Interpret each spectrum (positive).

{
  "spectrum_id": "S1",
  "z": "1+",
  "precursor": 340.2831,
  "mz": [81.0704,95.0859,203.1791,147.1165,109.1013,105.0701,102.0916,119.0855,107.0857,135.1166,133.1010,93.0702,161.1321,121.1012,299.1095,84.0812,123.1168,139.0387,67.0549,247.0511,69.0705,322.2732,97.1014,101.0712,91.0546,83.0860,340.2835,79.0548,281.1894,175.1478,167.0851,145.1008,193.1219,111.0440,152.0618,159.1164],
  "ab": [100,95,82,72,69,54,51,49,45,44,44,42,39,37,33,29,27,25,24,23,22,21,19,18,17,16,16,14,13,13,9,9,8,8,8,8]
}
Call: Small ions: 139.0387 C7H7O3+, 135.1166 C10H15+, 133.1010 C10H13+, 123.1168 C9H15+, 119.0855 C9H11+, 111.0440 C6H7O2+, 109.1013 C8H13+, 107.0857 C8H11+, 105.0701 C8H9+, 102.0916 C5H12NO+, 101.0712 C4H9N2O+, 97.1014 C7H13+, 95.0859 C7H11+, 93.0702 C7H9+, 91.0546 C7H7+. Commonly read as 91.0546 (benzyl or tropylium), though other structures fit. Eluted at 50.3 min.

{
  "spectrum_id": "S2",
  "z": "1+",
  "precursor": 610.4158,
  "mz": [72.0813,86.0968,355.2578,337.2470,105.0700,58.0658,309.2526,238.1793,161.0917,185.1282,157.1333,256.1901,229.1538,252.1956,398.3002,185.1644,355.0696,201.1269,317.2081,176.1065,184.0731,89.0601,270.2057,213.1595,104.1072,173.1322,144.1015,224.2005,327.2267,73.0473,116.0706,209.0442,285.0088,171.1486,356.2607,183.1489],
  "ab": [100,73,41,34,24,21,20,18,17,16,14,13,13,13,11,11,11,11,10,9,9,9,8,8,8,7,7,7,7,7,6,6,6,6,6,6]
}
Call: Small ions: 173.1322 C13H17+, 171.1486 C9H19N2O+, 161.0917 C6H13N2O3+, 157.1333 C8H17N2O+, 144.1015 C7H14NO2+, 116.0706 C5H10NO2+, 105.0700 C8H9+, 104.1072 C5H14NO+, 89.0601 C4H9O2+. Eluted at 50.3 min.

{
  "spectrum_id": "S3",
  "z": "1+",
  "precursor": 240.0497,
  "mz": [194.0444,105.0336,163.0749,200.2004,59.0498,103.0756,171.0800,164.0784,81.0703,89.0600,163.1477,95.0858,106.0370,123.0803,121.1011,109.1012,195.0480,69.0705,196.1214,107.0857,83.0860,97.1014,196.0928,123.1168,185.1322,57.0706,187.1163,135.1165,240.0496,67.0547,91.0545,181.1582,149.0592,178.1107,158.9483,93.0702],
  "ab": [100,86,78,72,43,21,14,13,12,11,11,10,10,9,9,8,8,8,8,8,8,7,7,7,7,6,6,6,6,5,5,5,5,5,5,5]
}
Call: Small ions: 89.0600 C4H9O2+. Eluted at 50.2 min.

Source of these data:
Species: Aspergillus wentii
Acquired on: Q Exactive
Study: FAC-MS A terreus
